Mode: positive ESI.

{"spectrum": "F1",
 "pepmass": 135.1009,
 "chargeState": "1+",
 "ms2": [[59.0499, 6, "C3H7O+"], [73.0653, 100, "C4H9O+ (piece *CCOCC)"], [89.0601, 19, "C4H9O2+"], [95.0494, 4], [107.0493, 5]]}
-> [M+H]+ of C6H14O3, probably 2-(2-Ethoxyethoxy)ethanol, CCOCCOCCO. Class: Organooxygen compounds. Estimated probability 0.80. It comes off at 0.0 min.
Chance of each structure for C6H14O3 [M+H]+: 2-(2-Ethoxyethoxy)ethanol, CCOCCOCCO: 0.80; none of these: 0.20

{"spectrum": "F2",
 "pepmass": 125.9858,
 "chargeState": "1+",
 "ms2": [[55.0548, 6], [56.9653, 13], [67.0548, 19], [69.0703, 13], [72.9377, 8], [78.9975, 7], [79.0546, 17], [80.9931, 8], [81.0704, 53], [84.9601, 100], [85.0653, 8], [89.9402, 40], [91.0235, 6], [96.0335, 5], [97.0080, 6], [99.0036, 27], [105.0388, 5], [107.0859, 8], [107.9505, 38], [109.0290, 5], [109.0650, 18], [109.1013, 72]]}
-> Reads as inorganic or metal-containing ion. This scan alone may not settle the call. Estimated probability 0.78. It comes off at 0.0 min.

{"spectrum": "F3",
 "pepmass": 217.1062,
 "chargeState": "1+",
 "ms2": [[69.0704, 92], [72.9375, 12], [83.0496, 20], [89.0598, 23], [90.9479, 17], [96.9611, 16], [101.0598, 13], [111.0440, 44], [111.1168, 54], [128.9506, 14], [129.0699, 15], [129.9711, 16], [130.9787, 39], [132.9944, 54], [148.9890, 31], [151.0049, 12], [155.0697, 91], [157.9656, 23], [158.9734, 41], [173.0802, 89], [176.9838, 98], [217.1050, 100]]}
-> Fragments with one fitting formula: 129.0699 C10H9+, 111.1168 C8H15+, 101.0598 C5H9O2+, 89.0598 C4H9O2+, 83.0496 C5H7O+, 69.0704 C5H9+. It comes off at 0.0 min.

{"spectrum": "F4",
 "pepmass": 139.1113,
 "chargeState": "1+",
 "ms2": [[55.0548, 5, "C4H7+"], [56.9655, 53], [67.0548, 4], [69.0340, 6, "C4H5O+"], [69.0704, 36, "C5H9+"], [79.0548, 18, "C6H7+"], [81.0704, 26, "C6H9+"], [83.0495, 80, "C5H7O+"], [84.9600, 100], [91.0546, 4, "C7H7+"], [93.0701, 60, "C7H9+"], [95.0494, 4, "C6H7O+"], [95.0857, 20, "C7H11+"], [97.0650, 17, "C6H9O+"], [98.9614, 17], [111.0806, 5, "C7H11O+"], [111.9686, 4], [116.9723, 18], [121.0282, 21], [121.0649, 4], [121.1010, 46, "C9H13+"], [139.1112, 69, "C9H15O+ precursor"]]}
-> Ion formula C9H15O+; adduct and structure open. Estimated probability 1.00. It comes off at 0.0 min.
Chance of each structure for C9H14O [M+H]+: Trans,cis-2,6-Nonadienal, CCC=CCCC=CC=O: 0.08; 7-methyloct-6-en-1-yn-3-ol, C#CC(O)CCC=C(C)C: 0.05; CC(C)C1C=CC(=O)CC1: 0.05; none of these: 0.82

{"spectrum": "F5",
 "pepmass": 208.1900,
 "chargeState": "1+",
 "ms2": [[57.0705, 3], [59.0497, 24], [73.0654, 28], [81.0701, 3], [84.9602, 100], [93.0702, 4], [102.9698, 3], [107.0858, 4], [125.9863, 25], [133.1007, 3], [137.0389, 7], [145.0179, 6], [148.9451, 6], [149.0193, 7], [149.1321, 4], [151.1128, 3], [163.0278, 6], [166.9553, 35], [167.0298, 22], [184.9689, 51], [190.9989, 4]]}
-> Tentative composition C10H26NO3+. This scan alone may not settle the call. Some main peaks are unassigned, so the spectrum may be mixed. It comes off at 0.1 min.

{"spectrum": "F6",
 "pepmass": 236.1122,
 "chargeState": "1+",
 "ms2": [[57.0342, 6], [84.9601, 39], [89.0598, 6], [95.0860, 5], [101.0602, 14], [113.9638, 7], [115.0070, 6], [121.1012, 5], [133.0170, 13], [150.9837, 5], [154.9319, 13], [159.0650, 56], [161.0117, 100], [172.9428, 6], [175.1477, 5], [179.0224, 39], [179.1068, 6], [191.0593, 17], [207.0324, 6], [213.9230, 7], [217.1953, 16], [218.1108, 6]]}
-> Ion formula C9H18NO6+; adduct and structure open. Some main peaks are unassigned, so the spectrum may be mixed. It comes off at 0.1 min.

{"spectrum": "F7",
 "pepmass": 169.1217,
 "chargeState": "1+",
 "ms2": [[67.0549, 7, "C5H7+"], [71.0496, 5, "C4H7O+"], [79.0546, 6, "C6H7+"], [81.0703, 35, "C6H9+"], [91.0547, 7, "C7H7+"], [93.0702, 77, "C7H9+"], [95.0860, 18, "C7H11+"], [96.9613, 17], [105.0703, 18, "C8H9+"], [107.0857, 83, "C8H11+"], [109.0650, 25, "C7H9O+"], [109.1013, 31, "C8H13+"], [111.0808, 8, "C7H11O+"], [114.9712, 23], [123.0804, 8, "C8H11O+"], [123.1168, 58, "C9H15+"], [128.0191, 6], [128.9506, 100], [133.1008, 54, "C10H13+"], [146.9610, 8], [151.1115, 35, "C10H15O+"], [169.1224, 7, "C10H17O2+ precursor"]]}
-> Likely formula C10H16O2 ([M+H]+, ion C10H17O2+). Estimated probability 0.96. It comes off at 0.1 min.

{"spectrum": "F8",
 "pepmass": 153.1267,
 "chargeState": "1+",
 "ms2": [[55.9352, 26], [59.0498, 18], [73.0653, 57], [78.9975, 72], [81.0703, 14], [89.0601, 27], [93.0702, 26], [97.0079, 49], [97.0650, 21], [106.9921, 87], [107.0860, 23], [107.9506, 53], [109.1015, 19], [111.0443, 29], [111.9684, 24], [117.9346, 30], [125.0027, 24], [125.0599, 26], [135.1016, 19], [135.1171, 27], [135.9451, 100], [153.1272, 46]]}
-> Likely formula C10H16O ([M+H]+, ion C10H17O+). Some main peaks are unassigned, so the spectrum may be mixed. It comes off at 0.1 min.

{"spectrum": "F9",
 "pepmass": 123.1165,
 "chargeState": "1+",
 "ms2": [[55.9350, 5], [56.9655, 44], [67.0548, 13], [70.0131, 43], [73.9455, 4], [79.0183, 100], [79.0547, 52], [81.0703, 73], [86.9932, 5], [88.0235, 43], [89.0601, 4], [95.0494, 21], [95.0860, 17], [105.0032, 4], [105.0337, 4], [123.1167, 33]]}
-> Ion formula C9H15+; adduct and structure open. May be an in-source fragment. It comes off at 0.1 min.

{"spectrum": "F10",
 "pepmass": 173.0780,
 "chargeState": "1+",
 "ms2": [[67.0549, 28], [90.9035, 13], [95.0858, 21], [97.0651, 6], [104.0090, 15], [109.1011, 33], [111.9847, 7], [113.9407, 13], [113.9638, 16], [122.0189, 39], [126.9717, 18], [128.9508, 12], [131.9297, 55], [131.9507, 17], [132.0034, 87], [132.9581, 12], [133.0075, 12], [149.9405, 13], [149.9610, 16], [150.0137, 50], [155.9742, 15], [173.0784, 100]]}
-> Ion formula C6H14NaO4+; adduct and structure open. This ion alone may not settle the call. Some main peaks are unassigned, so the spectrum may be mixed. It comes off at 0.1 min.

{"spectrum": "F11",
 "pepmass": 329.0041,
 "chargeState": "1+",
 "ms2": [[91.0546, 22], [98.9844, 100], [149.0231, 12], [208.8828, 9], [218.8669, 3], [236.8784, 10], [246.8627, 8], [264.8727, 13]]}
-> Reads as inorganic or metal-containing ion. This scan alone may not settle the call. Estimated probability 0.78. It comes off at 0.1 min.

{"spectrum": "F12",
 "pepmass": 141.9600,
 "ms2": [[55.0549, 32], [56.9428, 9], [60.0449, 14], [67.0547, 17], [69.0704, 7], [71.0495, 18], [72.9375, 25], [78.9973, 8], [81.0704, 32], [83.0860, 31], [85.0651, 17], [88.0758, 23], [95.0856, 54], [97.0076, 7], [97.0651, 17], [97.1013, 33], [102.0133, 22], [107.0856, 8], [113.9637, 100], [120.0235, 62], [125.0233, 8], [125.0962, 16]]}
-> No confident match or formula. It comes off at 0.1 min.

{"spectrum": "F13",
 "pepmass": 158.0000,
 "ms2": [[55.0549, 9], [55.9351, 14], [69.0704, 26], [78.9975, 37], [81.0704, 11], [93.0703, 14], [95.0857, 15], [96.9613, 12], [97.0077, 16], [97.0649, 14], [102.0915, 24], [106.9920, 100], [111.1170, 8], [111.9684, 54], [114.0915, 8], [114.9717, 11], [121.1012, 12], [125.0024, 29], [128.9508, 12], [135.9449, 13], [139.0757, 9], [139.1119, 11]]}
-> Not annotated. It comes off at 0.1 min.

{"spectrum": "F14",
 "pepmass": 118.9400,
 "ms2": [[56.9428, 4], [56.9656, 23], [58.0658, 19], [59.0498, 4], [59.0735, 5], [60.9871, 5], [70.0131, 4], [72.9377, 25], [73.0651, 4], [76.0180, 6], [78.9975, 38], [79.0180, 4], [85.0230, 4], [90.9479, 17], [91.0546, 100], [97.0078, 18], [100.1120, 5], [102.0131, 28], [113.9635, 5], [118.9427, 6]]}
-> No confident match or formula. It comes off at 0.2 min.

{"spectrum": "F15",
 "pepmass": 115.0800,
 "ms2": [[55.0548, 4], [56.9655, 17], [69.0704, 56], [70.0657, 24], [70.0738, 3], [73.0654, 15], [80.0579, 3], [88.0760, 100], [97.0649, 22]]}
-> Unassigned. It comes off at 0.2 min.

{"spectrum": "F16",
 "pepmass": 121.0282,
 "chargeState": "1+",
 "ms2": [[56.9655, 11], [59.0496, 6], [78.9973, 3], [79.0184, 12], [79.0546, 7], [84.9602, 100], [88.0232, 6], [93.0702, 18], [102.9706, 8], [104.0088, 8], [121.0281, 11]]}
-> Likely calcium adduct ion: CaCH9N2O2+. Estimated probability 0.79. It comes off at 0.2 min.

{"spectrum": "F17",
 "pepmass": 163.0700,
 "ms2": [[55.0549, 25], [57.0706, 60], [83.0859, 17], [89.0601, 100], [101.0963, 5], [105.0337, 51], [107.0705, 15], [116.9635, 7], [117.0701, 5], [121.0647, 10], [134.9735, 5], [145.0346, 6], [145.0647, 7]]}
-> Fragments with one fitting formula: 107.0705 C4H11O3+, 89.0601 C4H9O2+. It comes off at 0.2 min.

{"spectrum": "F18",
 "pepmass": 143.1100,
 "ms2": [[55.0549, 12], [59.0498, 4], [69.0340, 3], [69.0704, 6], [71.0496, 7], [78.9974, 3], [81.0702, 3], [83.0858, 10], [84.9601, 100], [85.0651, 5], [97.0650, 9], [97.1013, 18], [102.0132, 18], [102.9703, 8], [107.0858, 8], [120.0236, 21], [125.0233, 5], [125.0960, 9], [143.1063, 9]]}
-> Unknown. It comes off at 0.2 min.

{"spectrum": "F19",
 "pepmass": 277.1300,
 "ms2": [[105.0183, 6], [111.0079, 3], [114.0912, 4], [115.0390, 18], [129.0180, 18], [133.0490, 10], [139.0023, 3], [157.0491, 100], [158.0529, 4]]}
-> Fragments with one fitting formula: 115.0390 C5H7O3+, 105.0183 C3H5O4+. It comes off at 0.2 min.

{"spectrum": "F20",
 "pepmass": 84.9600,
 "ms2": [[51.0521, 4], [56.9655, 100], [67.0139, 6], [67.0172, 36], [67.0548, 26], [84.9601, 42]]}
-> Losses from the precursor: CO to 56.9655. It comes off at 0.2 min.

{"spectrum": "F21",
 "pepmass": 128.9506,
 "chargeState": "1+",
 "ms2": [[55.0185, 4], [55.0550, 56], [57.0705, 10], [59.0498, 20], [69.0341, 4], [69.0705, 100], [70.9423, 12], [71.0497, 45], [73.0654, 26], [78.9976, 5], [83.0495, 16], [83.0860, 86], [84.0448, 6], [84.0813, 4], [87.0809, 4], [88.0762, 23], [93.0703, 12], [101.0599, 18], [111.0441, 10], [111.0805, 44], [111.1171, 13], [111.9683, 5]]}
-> Unassigned. It comes off at 0.2 min.

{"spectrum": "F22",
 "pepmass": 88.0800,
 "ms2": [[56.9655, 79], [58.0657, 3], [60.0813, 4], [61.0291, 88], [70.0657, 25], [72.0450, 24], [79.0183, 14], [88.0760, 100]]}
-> No annotation. It comes off at 0.2 min.

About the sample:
Listed for the study as a whole: Bacteria, Fungi
Mass spectrometer: Q Exactive Plus
Study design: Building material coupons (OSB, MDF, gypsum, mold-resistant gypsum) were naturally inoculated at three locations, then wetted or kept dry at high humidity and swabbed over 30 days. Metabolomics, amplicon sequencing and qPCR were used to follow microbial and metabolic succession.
Material: building material coupon swab
Setting: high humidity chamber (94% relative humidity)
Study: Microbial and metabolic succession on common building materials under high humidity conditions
Tags: metabolomics, built environment
